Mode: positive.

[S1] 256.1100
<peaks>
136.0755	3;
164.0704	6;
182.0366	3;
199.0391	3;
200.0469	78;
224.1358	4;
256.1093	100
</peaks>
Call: Ion C13H19ClNO2+, likely [M+H]+ of C13H18ClNO2; structure open. Retention time: 944 s.
Fragment ions: 164.0704 = C9H10NO2+; 200.0469 = C9H11ClNO2+; 256.1093 = C13H19ClNO2+ (precursor)

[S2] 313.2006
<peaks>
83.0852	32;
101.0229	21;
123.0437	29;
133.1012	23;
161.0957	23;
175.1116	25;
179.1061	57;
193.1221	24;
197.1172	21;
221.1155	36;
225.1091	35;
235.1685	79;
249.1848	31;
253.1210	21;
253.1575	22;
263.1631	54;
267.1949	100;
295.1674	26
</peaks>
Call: Ion C17H29O5+, likely [M+H]+ of C17H28O5; structure open. Retention time: 947 s.
Fragment ions: 83.0852 = C6H11+; 101.0229 = C4H5O3+; 123.0437 = C7H7O2+; 133.1012 = C10H13+; 161.0957 = C11H13O+; 179.1061 = C11H15O2+; 193.1221 = C12H17O2+; 197.1172 = C11H17O3+; 235.1685 = C15H23O2+; 249.1848 = C16H25O2+; 263.1631 = C16H23O3+; 267.1949 = C16H27O3+

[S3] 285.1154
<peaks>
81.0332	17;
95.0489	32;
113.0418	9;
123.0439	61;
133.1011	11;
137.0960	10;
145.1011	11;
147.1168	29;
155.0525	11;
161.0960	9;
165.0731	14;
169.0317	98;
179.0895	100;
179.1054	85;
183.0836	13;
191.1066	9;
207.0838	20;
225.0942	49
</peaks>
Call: Best ion formula, uncertain: C14H21O4S+. Retention time: 948 s.
Fragment ions: 81.0332 = C5H5O+; 95.0489 = C6H7O+; 113.0418 = C6H9S+; 123.0439 = C7H7O2+; 133.1011 = C10H13+; 137.0960 = C9H13O+; 145.1011 = C11H13+; 147.1168 = C11H15+; 155.0525 = C8H11OS+; 161.0960 = C11H13O+; 165.0731 = C10H13S+; 169.0317 = C8H9O2S+; 179.0895 = C11H15S+; 179.1054 = C11H15O2+; 183.0836 = C10H15OS+; 191.1066 = C12H15O2+; 207.0838 = C12H15OS+; 225.0942 = C12H17O2S+

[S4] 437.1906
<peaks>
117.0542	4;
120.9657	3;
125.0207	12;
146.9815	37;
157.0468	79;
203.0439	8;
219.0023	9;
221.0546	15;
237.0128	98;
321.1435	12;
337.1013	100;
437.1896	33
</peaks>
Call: Formula candidates: C17H35NaO9P+ (score 0.16, explains 97%). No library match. Retention time: 951 s.

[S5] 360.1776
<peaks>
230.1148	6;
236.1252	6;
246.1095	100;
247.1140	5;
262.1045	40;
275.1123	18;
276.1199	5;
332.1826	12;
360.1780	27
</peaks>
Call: Best ion formula, uncertain: C18H27NNaO5+. Retention time: 952 s.
Fragment ions: 230.1148 = C12H17NNaO2+; 236.1252 = C11H19NNaO3+; 246.1095 = C12H17NNaO3+; 262.1045 = C12H17NNaO4+; 275.1123 = C13H18NNaO4+•; 276.1199 = C13H19NNaO4+; 332.1826 = C17H27NNaO4+; 360.1780 = C18H27NNaO5+ (precursor)

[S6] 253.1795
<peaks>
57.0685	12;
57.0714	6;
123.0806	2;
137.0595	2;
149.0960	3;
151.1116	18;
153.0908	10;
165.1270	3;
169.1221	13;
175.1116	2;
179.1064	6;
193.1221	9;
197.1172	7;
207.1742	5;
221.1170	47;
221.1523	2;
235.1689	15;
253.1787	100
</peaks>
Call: Ion C15H25O3+, likely [M+H]+ of C15H24O3; structure open. Retention time: 955 s.
Fragment ions: 123.0806 = C8H11O+; 137.0595 = C8H9O2+; 149.0960 = C10H13O+; 151.1116 = C10H15O+; 153.0908 = C9H13O2+; 165.1270 = C11H17O+; 169.1221 = C10H17O2+; 175.1116 = C12H15O+; 179.1064 = C11H15O2+; 193.1221 = C12H17O2+; 197.1172 = C11H17O3+; 207.1742 = C14H23O+; 221.1523 = C14H21O2+; 235.1689 = C15H23O2+; 253.1787 = C15H25O3+ (precursor)

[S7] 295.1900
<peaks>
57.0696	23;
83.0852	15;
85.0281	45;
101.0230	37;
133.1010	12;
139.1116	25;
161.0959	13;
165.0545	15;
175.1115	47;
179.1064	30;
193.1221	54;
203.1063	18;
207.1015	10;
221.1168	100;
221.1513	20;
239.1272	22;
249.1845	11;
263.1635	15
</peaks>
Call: Ion C17H27O4+, likely [M+H]+ of C17H26O4; structure open. Retention time: 979 s.
Fragment ions: 57.0696 = C4H9+; 83.0852 = C6H11+; 85.0281 = C4H5O2+; 101.0230 = C4H5O3+; 133.1010 = C10H13+; 139.1116 = C9H15O+; 161.0959 = C11H13O+; 165.0545 = C9H9O3+; 175.1115 = C12H15O+; 179.1064 = C11H15O2+; 193.1221 = C12H17O2+; 207.1015 = C12H15O3+; 221.1168 = C13H17O3+; 239.1272 = C13H19O4+; 249.1845 = C16H25O2+; 263.1635 = C16H23O3+

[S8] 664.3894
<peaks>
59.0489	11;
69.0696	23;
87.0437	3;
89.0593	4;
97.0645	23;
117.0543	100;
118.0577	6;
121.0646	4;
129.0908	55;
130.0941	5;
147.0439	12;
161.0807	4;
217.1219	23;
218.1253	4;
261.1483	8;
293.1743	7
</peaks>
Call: Formula candidates: C32H58NO13+ (score 0.75, explains 90%). If right, neutral C32H54O13, [M+NH4]+. Under C32H58NO13+: fragment formulas: 293.1743 C17H25O4+, 261.1483 C16H21O3+, 217.1219 C14H17O2+, 161.0807 C7H13O4+, 147.0439 C9H7O2+, 129.0908 C7H13O2+, 117.0543 C5H9O3+, 97.0645 C6H9O+, 69.0696 C5H9+, 59.0489 C3H7O+. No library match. Retention time: 994 s.

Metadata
Sample origin: Ostreopsis
Acquired on: LTQ Orbitrap Elite
Sample metadata: extract: PPL solid phase extraction at pH 2; material: culture supernatant
Data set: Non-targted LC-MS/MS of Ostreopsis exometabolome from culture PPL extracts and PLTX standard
